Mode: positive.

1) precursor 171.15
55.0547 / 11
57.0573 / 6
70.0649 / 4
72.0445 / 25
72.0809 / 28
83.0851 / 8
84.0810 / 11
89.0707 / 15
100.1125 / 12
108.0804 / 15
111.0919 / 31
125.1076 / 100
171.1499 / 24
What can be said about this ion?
Low-mass fragments fit 125.1076 C7H13N2+, 111.0919 C6H11N2+, 100.1125 C6H14N+, 89.0707 C3H9N2O+, 84.0810 C5H10N+, 83.0851 C6H11+, 72.0809 C4H10N+, 72.0445 C3H6NO+, 55.0547 C4H7+. tR 18.8 min.

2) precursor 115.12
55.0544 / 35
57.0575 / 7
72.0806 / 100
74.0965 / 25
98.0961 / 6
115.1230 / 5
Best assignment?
Unassigned. tR 18.8 min.

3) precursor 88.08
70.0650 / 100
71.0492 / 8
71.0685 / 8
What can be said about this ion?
No confident match or formula. tR 19.0 min.

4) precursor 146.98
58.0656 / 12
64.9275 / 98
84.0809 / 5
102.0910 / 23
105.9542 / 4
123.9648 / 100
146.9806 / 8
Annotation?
Reads as inorganic or metal-containing ion. Estimated probability 0.80. tR 19.0 min.

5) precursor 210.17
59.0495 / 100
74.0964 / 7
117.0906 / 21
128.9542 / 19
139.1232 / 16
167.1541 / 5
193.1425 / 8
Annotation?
Low-mass fragments fit 167.1541 C10H19N2+, 139.1232 C8H15N2+, 74.0964 C4H12N+. tR 18.9 min.

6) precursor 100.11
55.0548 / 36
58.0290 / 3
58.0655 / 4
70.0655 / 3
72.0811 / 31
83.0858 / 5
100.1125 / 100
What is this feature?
Not annotated. tR 18.9 min.

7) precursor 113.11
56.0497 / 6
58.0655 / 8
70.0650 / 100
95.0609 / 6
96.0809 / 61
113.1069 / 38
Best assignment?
No annotation. tR 18.8 min.

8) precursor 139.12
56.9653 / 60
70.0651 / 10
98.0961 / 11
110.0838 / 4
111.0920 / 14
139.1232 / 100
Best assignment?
Unassigned. tR 18.8 min.

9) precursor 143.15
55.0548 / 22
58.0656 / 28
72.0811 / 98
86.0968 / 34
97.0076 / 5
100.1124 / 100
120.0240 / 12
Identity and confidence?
Possibly a dimer of the ion at 72.0811. tR 18.9 min.

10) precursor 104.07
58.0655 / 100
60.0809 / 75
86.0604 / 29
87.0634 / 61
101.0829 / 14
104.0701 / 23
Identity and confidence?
Low-mass fragments fit 86.0604 C4H8NO+, 60.0809 C3H10N+, 58.0655 C3H8N+. tR 18.8 min.

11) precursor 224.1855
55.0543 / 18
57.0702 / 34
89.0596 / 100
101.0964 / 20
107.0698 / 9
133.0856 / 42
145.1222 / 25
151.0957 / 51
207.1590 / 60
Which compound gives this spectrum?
Low-mass fragments fit 107.0698 C4H11O3+. tR 18.9 min.

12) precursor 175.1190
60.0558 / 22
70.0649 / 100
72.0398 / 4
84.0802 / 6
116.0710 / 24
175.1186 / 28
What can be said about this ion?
Low-mass fragments fit 116.0710 C5H10NO2+, 70.0649 C4H8N+. Commonly read as 70.0649 (proline immonium), though other structures fit. tR 19.0 min.

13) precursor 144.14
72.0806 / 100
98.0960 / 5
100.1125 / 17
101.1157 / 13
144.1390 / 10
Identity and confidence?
Low-mass fragments fit 100.1125 C6H14N+, 72.0806 C4H10N+. tR 18.8 min.

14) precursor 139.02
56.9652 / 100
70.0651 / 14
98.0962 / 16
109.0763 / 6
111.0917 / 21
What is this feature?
Not annotated. tR 18.9 min.

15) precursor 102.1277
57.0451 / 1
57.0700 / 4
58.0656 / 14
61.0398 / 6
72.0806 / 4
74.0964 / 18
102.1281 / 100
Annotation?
Low-mass fragments fit 74.0964 C4H12N+, 72.0806 C4H10N+, 58.0656 C3H8N+, 57.0700 C4H9+. tR 18.8 min.

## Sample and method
Species: Homo sapiens
Acquired on: Q Exactive
This injection: smoking: Smoker; extract: chloroform/methanol/water (1:3:1); material: urine; clinical group: resistant hypertension patients; method: pHILIC, Q Exactive, positive mode MS/MS
Title: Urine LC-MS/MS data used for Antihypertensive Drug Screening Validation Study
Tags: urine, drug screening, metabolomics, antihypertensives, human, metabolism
